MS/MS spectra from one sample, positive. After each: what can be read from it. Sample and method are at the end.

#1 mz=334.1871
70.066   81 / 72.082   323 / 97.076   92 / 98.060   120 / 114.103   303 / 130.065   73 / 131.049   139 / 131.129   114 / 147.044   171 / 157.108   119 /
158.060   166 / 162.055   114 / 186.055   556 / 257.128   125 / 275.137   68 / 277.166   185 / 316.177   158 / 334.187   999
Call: Losses from the precursor: H2O to 316.177. C16H24N5O3+; most likely C16H23N5O3 as [M+H]+. No structure assigned. Energy setting: 27.5.

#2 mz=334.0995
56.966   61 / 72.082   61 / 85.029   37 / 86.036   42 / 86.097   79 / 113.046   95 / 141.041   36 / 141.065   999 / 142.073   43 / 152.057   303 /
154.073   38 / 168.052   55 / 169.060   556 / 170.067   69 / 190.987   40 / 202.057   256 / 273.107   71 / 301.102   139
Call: Losses from the precursor: C5H8O4 to 202.057. Energy setting: 27.5.

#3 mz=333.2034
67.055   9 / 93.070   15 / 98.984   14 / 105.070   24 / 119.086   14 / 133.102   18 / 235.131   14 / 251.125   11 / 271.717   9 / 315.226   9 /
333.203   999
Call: Best ion formula, uncertain: C18H30NaO4+. Energy setting: 27.5.

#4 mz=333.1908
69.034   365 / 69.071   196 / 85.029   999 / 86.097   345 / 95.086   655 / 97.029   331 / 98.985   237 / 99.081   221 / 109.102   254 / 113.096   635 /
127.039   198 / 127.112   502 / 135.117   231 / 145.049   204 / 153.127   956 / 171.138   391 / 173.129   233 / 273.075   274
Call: Losses from the precursor: C6H10O5 to 171.138, C6H12O6 to 153.127. Low-mass fragments fit 153.127 C10H17O+, 113.096 C7H13O+, 95.086 C7H11+. Energy setting: 27.5.

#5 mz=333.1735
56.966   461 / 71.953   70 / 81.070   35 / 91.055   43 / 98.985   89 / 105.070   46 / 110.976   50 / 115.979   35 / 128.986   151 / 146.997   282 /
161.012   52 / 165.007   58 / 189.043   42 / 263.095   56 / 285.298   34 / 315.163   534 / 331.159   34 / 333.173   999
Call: Reads as calcium adduct ion (CaC18H29O3+). Energy setting: 27.5.

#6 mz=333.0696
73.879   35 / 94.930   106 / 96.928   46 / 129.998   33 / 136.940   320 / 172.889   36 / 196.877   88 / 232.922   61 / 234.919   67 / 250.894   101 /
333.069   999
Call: Likely inorganic or metal-containing ion. Energy setting: 27.5.

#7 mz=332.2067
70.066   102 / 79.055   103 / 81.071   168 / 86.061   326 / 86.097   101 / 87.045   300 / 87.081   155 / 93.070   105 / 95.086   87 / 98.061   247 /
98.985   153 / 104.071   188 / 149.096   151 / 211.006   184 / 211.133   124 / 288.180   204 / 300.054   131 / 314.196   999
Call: Losses from the precursor: H2O to 314.196. C16H30NO6+; most likely C16H29NO6 as [M+H]+. No structure assigned. Energy setting: 27.5.

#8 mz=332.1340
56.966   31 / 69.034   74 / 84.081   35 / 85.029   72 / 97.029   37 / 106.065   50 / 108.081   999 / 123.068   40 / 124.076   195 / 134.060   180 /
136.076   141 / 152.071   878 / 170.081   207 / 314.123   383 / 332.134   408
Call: Losses from the precursor: H2O to 314.123, C6H10O5 to 170.081, C6H12O6 to 152.071. Tentatively Pyridoxine + O-Hex, Cc1ncc(COC2OC(CO)C(O)C(O)C2O)c(CO)c1O or a related isomer (C14H21NO8, [M+H]+). Energy setting: 27.5.
Candidates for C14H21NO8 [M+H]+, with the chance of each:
  Pyridoxine + O-Hex, Cc1ncc(COC2OC(CO)C(O)C(O)C2O)c(CO)c1O: 0.24
  Cc1ncc(COCC2OC(O)C(O)C(O)C2O)c(CO)c1O: 0.06
  Cc1ncc(COC2(CO)OC(CO)C(O)C2O)c(CO)c1O: 0.04
  not listed: 0.66

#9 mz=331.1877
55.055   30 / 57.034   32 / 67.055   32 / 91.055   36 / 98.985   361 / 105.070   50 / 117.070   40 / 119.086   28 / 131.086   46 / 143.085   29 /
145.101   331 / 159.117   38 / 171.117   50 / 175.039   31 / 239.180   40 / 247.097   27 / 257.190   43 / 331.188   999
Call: Assigned ions: 257.190 C18H25O+, 171.117 C13H15+, 145.101 C11H13+, 131.086 C10H11+, 117.070 C9H9+, 105.070 C8H9+. Best ion formula, uncertain: C18H28NaO4+. Energy setting: 27.5.

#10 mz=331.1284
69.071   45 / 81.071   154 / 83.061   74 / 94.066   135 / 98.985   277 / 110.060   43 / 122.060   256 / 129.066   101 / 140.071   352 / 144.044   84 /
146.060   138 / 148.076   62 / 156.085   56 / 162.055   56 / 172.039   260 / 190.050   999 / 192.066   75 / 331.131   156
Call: Fragment formulas: 190.050 C10H8NO3+, 172.039 C10H6NO2+, 140.071 C7H10NO2+. Best ion formula, uncertain: C17H19N2O5+. Energy setting: 27.5.

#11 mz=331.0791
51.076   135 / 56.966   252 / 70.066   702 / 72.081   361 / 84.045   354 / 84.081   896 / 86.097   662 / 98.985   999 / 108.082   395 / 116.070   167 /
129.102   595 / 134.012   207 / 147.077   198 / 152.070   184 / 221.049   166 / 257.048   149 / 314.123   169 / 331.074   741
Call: Low-mass fragments fit 147.077 C5H11N2O3+, 129.102 C6H13N2O+, 84.045 C4H6NO+. Possible markers: 84.045 (glutamate or glutamine fragment). Energy setting: 27.5.

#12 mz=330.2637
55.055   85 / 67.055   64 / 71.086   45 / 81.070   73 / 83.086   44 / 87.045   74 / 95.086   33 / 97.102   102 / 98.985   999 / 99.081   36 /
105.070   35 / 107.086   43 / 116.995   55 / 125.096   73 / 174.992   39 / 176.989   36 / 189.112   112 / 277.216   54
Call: Peaks explained: 189.112 C9H17O4+, 125.096 C8H13O+, 97.102 C7H13+, 87.045 C4H7O2+, 81.070 C6H9+, 55.055 C4H7+. C18H36NO4+; most likely C18H32O4 as [M+NH4]+. No structure assigned. Much of the strong signal is not assigned to this ion. Energy setting: 27.5.

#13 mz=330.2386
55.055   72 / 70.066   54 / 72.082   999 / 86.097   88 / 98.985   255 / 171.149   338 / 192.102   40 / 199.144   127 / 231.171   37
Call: C16H32N3O4+; most likely C16H31N3O4 as [M+H]+. No structure assigned. Energy setting: 27.5.
Candidates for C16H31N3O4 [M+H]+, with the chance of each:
  Val-Val-Leu, CC(C)CC(NC(=O)C(NC(=O)C(N)C(C)C)C(C)C)C(=O)O: 0.29
  Val-Val-Ile, CCC(C)C(NC(=O)C(NC(=O)C(N)C(C)C)C(C)C)C(=O)O: 0.18
  not listed: 0.53

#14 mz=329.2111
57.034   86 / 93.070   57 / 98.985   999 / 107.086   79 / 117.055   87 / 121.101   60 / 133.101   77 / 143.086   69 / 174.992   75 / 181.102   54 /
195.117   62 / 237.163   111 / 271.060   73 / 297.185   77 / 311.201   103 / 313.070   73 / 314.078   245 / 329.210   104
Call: Losses from the precursor: H2O to 311.201. Assigned ions: 311.201 C21H27O2+, 237.163 C18H21+, 133.101 C10H13+, 117.055 C5H9O3+, 107.086 C8H11+, 57.034 C3H5O+. The ion is C21H29O3+. Much of the strong signal is not assigned to this ion. Energy setting: 27.5.

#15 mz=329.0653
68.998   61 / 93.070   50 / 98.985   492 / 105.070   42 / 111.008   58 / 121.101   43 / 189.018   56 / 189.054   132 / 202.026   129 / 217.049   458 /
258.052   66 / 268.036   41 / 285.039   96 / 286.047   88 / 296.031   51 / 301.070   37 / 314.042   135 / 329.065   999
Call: Fragment formulas: 217.049 C12H9O4+, 189.054 C11H9O3+. C17H13O7+; most likely C17H12O7 as [M+H]+. No structure assigned. Energy setting: 27.5.

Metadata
Species named by the depositors: Albizia julibrissin
Acquired on: Q Exactive
Title: Reference metabolome of Albizia julibrissin, several tissues, redundant spectra removed
